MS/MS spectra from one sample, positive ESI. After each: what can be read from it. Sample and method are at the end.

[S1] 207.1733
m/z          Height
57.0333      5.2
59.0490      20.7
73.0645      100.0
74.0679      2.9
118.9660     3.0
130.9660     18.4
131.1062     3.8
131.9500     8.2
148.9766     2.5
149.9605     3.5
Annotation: By mass alone: 73.0645 C4H9O+, 59.0490 C3H7O+, 57.0333 C3H5O+. Formula candidates: C14H23O+ 0.33. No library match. Eluted at 19.9 min.

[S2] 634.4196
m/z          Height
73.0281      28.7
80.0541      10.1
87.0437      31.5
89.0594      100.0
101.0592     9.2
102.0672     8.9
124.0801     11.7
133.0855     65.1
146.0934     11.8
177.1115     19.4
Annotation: By mass alone: 133.0855 C6H13O3+, 101.0592 C5H9O2+, 89.0594 C4H9O2+, 87.0437 C4H7O2+, 73.0281 C3H5O2+. Often a marker: 133.0855 (polyethylene glycol unit), 89.0594 (polyethylene glycol unit); isomers are possible. Formula: undetermined. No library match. Eluted at 19.9 min.

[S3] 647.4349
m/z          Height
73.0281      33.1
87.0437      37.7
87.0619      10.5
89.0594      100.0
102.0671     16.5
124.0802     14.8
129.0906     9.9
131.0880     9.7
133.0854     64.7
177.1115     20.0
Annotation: By mass alone: 133.0854 C6H13O3+, 129.0906 C7H13O2+, 89.0594 C4H9O2+, 87.0437 C4H7O2+, 73.0281 C3H5O2+. Often a marker: 133.0854 (polyethylene glycol unit), 89.0594 (polyethylene glycol unit); isomers are possible. Formula candidates: C34H63O11+ 0.38; C35H59N4O7+ 0.10. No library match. Eluted at 19.9 min.

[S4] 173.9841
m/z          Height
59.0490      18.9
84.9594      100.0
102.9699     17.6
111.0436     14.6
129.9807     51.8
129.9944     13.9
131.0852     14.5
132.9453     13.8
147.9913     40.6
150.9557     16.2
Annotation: Neutral losses: CO2 to 129.9944. Formula: undetermined. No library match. Eluted at 19.9 min.

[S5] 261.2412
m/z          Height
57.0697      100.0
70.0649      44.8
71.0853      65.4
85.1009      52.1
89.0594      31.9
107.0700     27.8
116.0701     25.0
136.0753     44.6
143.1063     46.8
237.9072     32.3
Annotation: By mass alone: 107.0700 C4H11O3+, 89.0594 C4H9O2+, 85.1009 C6H13+, 71.0853 C5H11+, 57.0697 C4H9+. Often a marker: 89.0594 (polyethylene glycol unit); isomers are possible. Formula: undetermined. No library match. Eluted at 20.0 min.

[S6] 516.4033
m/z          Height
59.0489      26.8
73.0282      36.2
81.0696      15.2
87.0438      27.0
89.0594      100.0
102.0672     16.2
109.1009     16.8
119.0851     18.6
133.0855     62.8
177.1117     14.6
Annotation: Ion formula probably C32H54NO4+. Eluted at 20.0 min.
Fragment ions: 59.0489 C3H7O+; 73.0282 C3H5O2+; 81.0696 C6H9+; 87.0438 C4H7O2+; 109.1009 C8H13+; 119.0851 C9H11+

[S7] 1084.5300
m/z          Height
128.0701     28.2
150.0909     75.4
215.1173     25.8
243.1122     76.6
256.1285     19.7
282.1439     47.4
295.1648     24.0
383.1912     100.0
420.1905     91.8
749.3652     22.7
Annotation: By mass alone: 150.0909 C9H12NO+, 128.0701 C6H10NO2+. Formula: undetermined. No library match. Eluted at 20.0 min.

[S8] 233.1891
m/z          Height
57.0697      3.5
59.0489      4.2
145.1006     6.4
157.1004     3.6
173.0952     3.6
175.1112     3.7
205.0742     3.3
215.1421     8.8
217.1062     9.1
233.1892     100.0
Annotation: Ion formula probably C16H25O+. This spectrum alone may not be enough to confirm it. Eluted at 20.1 min.
Fragment ions: 57.0697 C4H9+; 59.0489 C3H7O+; 145.1006 C11H13+ loss of C5H12O; 175.1112 C12H15O+ loss of C4H10; 233.1892 C16H25O+ (precursor)

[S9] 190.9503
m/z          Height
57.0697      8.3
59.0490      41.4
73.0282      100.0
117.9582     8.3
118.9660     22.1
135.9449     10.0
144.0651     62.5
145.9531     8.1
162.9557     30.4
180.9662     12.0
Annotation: Neutral losses: CO to 162.9557. Formula: undetermined. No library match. Eluted at 20.1 min.

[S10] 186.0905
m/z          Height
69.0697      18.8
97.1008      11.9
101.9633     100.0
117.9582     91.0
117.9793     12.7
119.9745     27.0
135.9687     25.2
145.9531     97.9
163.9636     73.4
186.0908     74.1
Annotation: Ion formula probably C12H12NO+. Some main peaks are unassigned, so the spectrum may be mixed. Eluted at 20.1 min.

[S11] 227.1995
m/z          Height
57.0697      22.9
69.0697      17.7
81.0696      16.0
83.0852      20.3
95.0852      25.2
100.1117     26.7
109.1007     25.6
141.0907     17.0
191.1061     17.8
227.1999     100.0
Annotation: Ion formula C14H27O2+; adduct and structure open. Eluted at 20.1 min.
Fragment ions: 57.0697 C4H9+; 69.0697 C5H9+; 81.0696 C6H9+; 83.0852 C6H11+; 95.0852 C7H11+; 109.1007 C8H13+; 141.0907 C8H13O2+ loss of C6H14; 227.1999 C14H27O2+ (precursor)

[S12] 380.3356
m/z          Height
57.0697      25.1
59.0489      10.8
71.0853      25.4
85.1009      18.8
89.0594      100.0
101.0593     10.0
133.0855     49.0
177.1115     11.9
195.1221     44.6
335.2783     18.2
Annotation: Likely 3,6,9,12-Tetraoxatetracosan-1-ol, CCCCCCCCCCCCOCCOCCOCCOCCO or a close isomer (C20H42O5, [M+NH4]+). Eluted at 20.2 min.
Candidates for C20H42O5 [M+NH4]+, with the chance of each: 3,6,9,12-Tetraoxatetracosan-1-ol, CCCCCCCCCCCCOCCOCCOCCOCCO: 0.78; 2-[2-[2-[2-(5-methylundecoxy)ethoxy]ethoxy]ethoxy]ethanol, CCCCCCC(C)CCCCOCCOCCOCCOCCO: 0.05; none of these: 0.17
Fragment ions: 57.0697 C4H9+; 59.0489 C3H7O+; 71.0853 C5H11+; 85.1009 C6H13+; 101.0593 C5H9O2+; 195.1221 C8H19O5+; 335.2783 C18H39O5+ loss of C2H7N

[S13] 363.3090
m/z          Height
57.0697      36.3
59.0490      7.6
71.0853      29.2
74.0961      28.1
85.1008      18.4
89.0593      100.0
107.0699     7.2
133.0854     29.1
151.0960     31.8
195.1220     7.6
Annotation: Tentatively 2-[2-[2-[2-(5-methylundecoxy)ethoxy]ethoxy]ethoxy]ethanol, CCCCCCC(C)CCCCOCCOCCOCCOCCO or a related isomer (C20H42O5, [M+H]+). Eluted at 20.2 min.
Candidates for C20H42O5 [M+H]+, with the chance of each: 3,6,9,12-Tetraoxatetracosan-1-ol, CCCCCCCCCCCCOCCOCCOCCOCCO: 0.30; 2-[2-[2-[2-(3-methylundecoxy)ethoxy]ethoxy]ethoxy]ethanol, CCCCCCCCC(C)CCOCCOCCOCCOCCO: 0.07; 2-[2-[2-[2-(5-methylundecoxy)ethoxy]ethoxy]ethoxy]ethanol, CCCCCCC(C)CCCCOCCOCCOCCOCCO: 0.06; 2-[2-[2-[2-(4-methylundecoxy)ethoxy]ethoxy]ethoxy]ethanol, CCCCCCCC(C)CCCOCCOCCOCCOCCO: 0.03; none of these: 0.54
Fragment ions: 57.0697 C4H9+; 59.0490 C3H7O+; 71.0853 C5H11+; 85.1008 C6H13+; 107.0699 C4H11O3+; 151.0960 C6H15O4+; 195.1220 C8H19O5+

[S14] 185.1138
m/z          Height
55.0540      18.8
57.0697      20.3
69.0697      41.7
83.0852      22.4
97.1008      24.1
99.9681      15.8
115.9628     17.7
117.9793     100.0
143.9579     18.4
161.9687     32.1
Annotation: By mass alone: 57.0697 C4H9+. Formula: undetermined. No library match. Eluted at 20.2 min.

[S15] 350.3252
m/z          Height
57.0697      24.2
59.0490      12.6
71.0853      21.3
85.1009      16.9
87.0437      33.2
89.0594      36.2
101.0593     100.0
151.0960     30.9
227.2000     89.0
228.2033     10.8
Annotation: C19H44NO4+; most likely C19H40O4 as [M+NH4]+. No structure assigned. Likely class: Organooxygen compounds. Eluted at 20.2 min.
Candidates for C19H40O4 [M+NH4]+, with the chance of each: 2-[2-(2-tridecoxyethoxy)ethoxy]ethanol, CCCCCCCCCCCCCOCCOCCOCCO: 0.45; 2-[2-[2-(11-methyldodecoxy)ethoxy]ethoxy]ethanol, CC(C)CCCCCCCCCCOCCOCCOCCO: 0.05; none of these: 0.50
Fragment ions: 57.0697 C4H9+; 59.0490 C3H7O+; 71.0853 C5H11+; 85.1009 C6H13+; 87.0437 C4H7O2+; 101.0593 C5H9O2+; 151.0960 C6H15O4+

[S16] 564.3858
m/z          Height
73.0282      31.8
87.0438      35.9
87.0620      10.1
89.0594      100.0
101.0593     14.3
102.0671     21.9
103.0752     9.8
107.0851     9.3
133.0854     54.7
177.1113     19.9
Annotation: By mass alone: 133.0854 C6H13O3+, 107.0851 C8H11+, 103.0752 C5H11O2+, 101.0593 C5H9O2+, 89.0594 C4H9O2+, 87.0438 C4H7O2+, 73.0282 C3H5O2+. Often a marker: 133.0854 (polyethylene glycol unit), 89.0594 (polyethylene glycol unit); isomers are possible. Formula candidates: C32H54NO7+ 0.29. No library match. Eluted at 20.2 min.

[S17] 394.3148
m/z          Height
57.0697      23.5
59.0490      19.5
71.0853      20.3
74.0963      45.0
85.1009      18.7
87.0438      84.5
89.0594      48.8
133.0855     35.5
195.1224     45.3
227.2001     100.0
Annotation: Ion formula probably C20H44NO6+. Eluted at 20.2 min.
Fragment ions: 57.0697 C4H9+; 59.0490 C3H7O+; 71.0853 C5H11+; 85.1009 C6H13+; 87.0438 C4H7O2+; 89.0594 C4H9O2+; 133.0855 C6H13O3+; 195.1224 C8H19O5+

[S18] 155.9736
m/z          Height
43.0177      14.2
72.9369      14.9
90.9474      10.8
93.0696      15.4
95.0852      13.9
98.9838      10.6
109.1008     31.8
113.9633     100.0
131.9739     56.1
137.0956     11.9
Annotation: Likely iron adduct ion: FeC4H6NO2+. Eluted at 20.2 min.

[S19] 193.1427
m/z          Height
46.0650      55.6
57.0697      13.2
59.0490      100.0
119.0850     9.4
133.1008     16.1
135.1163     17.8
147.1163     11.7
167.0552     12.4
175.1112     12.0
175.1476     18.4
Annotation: C9H21O4+; most likely C9H20O4 as [M+H]+. No structure assigned. Eluted at 20.3 min.

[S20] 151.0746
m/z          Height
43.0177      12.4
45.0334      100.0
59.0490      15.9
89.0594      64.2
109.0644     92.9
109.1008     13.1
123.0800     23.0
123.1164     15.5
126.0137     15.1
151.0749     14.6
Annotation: C9H11O2+; most likely C9H10O2 as [M+H]+. No structure assigned. Eluted at 20.3 min.
Candidates for C9H10O2 [M+H]+, with the chance of each: p-Tolyl acetate, CC(=O)Oc1ccc(C)cc1: 0.04; Acetoanisole, COc1ccc(C(C)=O)cc1: 0.04; o-Tolyl acetate, CC(=O)Oc1ccccc1C: 0.04; none of these: 0.88
Fragment ions: 43.0177 C2H3O+; 45.0334 C2H5O+; 59.0490 C3H7O+ loss of C6H4O; 109.0644 C7H9O+ loss of C2H2O; 123.0800 C8H11O+ loss of CO; 151.0749 C9H11O2+ (precursor)

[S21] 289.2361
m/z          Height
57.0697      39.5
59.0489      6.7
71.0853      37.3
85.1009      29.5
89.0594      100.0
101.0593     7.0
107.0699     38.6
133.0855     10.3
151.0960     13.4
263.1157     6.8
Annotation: C16H33O4+; most likely C16H32O4 as [M+H]+. No structure assigned. Likely class: Organooxygen compounds. Eluted at 20.3 min.
Candidates, with the chance of each: CCCCCCCCOCCOCCOCCOCCO as [M+H-H2O]+: 0.17; CCCCCCCCC=COCCOCCOCCO as [M+H]+ (in silico): 0.12; none of these: 0.71
Fragment ions: 57.0697 C4H9+; 59.0489 C3H7O+; 71.0853 C5H11+; 85.1009 C6H13+; 101.0593 C5H9O2+; 107.0699 C4H11O3+; 151.0960 C6H15O4+

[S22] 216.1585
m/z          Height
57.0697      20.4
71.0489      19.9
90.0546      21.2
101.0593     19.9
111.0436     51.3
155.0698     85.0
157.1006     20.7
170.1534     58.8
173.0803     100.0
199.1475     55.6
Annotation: C11H22NO3+; most likely C11H21NO3 as [M+H]+. No structure assigned. Eluted at 20.3 min.
Fragment ions: 57.0697 C4H9+; 71.0489 C4H7O+; 90.0546 C3H8NO2+; 101.0593 C5H9O2+; 111.0436 C6H7O2+; 170.1534 C10H20NO+ loss of CH2O2

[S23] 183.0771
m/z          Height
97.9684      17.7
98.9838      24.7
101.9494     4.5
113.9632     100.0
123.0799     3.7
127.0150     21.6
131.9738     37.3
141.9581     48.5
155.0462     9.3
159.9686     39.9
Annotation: Ion formula probably C6H16O4P+. Some main peaks are unassigned, so the spectrum may be mixed. Eluted at 20.3 min.

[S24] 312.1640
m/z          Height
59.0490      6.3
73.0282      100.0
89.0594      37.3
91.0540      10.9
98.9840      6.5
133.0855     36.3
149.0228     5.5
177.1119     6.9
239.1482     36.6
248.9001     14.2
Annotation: C12H26NO8+; most likely C12H22O8 as [M+NH4]+. No structure assigned. Eluted at 20.3 min.
Candidates for C12H22O8 [M+NH4]+, with the chance of each: O=COCCOCCOCCOCCOCCOC=O (in silico): 0.14; O=C(O)CCOCCOCCOCCOCCC(=O)O: 0.07; none of these: 0.79
Fragment ions: 59.0490 C3H7O+; 73.0282 C3H5O2+; 89.0594 C4H9O2+; 91.0540 C7H7+; 133.0855 C6H13O3+; 149.0228 C8H5O3+; 177.1119 C8H17O4+; 239.1482 C10H23O6+ loss of C2H3NO2

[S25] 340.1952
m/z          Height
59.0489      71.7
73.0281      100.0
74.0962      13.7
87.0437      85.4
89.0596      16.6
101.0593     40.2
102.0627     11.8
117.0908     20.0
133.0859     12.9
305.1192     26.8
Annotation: C14H30NO8+; most likely C14H26O8 as [M+NH4]+. No structure assigned. Eluted at 20.3 min.
Fragment ions: 59.0489 C3H7O+; 73.0281 C3H5O2+; 87.0437 C4H7O2+; 89.0596 C4H9O2+; 101.0593 C5H9O2+; 117.0908 C6H13O2+; 133.0859 C6H13O3+

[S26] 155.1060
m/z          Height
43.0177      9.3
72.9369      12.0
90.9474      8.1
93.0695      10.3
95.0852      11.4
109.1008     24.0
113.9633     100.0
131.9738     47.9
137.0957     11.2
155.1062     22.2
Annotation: C9H15O2+; most likely C9H14O2 as [M+H]+. No structure assigned. Some main peaks are unassigned, so the spectrum may be mixed. Eluted at 20.3 min.

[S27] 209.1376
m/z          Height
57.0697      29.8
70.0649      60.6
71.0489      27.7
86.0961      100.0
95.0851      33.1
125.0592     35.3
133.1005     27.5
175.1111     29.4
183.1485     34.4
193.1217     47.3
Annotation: By mass alone: 86.0961 C5H12N+, 70.0649 C4H8N+, 57.0697 C4H9+. Often a marker: 86.0961 (leucine or isoleucine immonium), 70.0649 (proline immonium); isomers are possible. Formula: undetermined. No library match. Eluted at 20.4 min.

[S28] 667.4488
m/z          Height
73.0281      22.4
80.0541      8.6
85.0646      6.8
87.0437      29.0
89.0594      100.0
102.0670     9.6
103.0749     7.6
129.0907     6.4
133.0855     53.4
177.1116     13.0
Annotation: By mass alone: 133.0855 C6H13O3+, 129.0907 C7H13O2+, 103.0749 C5H11O2+, 89.0594 C4H9O2+, 87.0437 C4H7O2+, 85.0646 C5H9O+, 73.0281 C3H5O2+. Often a marker: 133.0855 (polyethylene glycol unit), 89.0594 (polyethylene glycol unit); isomers are possible. Formula candidates: C36H63N2O9+ 0.12. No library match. Eluted at 20.4 min.

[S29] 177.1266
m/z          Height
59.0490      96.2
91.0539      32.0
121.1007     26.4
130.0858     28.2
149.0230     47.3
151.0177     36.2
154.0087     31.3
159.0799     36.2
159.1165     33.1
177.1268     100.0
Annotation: C12H17O+; most likely C12H16O as [M+H]+. No structure assigned. Eluted at 20.4 min.

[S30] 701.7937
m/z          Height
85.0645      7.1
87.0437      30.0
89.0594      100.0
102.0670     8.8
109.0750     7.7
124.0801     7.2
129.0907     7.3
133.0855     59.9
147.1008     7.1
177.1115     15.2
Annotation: By mass alone: 147.1008 C7H15O3+, 133.0855 C6H13O3+, 129.0907 C7H13O2+, 89.0594 C4H9O2+, 87.0437 C4H7O2+, 85.0645 C5H9O+. Often a marker: 133.0855 (polyethylene glycol unit), 89.0594 (polyethylene glycol unit); isomers are possible. Formula: undetermined. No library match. Eluted at 20.4 min.

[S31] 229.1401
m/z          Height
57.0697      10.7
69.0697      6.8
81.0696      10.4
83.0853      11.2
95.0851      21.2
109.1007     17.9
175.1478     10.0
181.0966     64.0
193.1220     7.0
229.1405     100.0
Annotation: Ion formula probably C10H22NaO4+. This spectrum alone may not be enough to confirm it. Eluted at 20.4 min.
Fragment ions: 57.0697 C4H9+; 69.0697 C5H9+; 81.0696 C6H9+; 83.0853 C6H11+; 95.0851 C7H11+; 109.1007 C8H13+; 229.1405 C10H22NaO4+ (precursor)

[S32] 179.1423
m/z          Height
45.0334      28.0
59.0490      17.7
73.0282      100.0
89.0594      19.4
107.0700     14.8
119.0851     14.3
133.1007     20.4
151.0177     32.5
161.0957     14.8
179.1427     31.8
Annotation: C12H19O+; most likely C12H18O as [M+H]+. No structure assigned. Eluted at 20.4 min.

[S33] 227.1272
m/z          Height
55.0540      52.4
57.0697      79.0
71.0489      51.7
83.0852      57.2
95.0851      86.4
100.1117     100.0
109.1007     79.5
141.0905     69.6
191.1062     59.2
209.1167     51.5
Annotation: Neutral losses: H2O to 209.1167, 2 H2O to 191.1062, C5H8O4 to 95.0851. By mass alone: 141.0905 C8H13O2+, 109.1007 C8H13+, 95.0851 C7H11+, 83.0852 C6H11+, 71.0489 C4H7O+, 57.0697 C4H9+, 55.0540 C4H7+. Formula: undetermined. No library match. Eluted at 20.4 min.

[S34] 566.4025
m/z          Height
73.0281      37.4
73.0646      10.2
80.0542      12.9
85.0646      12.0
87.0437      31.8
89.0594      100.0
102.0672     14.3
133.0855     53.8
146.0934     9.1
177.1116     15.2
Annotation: Formula candidates: C32H56NO7+ 0.76. If C32H56NO7+: fragment formulas: 87.0437 C4H7O2+, 85.0646 C5H9O+, 73.0646 C4H9O+, 73.0281 C3H5O2+. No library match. Eluted at 20.5 min.

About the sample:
Organism: Archangium primigenium
Acquired on: Orbitrap Fusion
Sample: method: Orbitrap Fusion
Dataset: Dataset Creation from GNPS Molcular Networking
Keywords: Archangium
Repository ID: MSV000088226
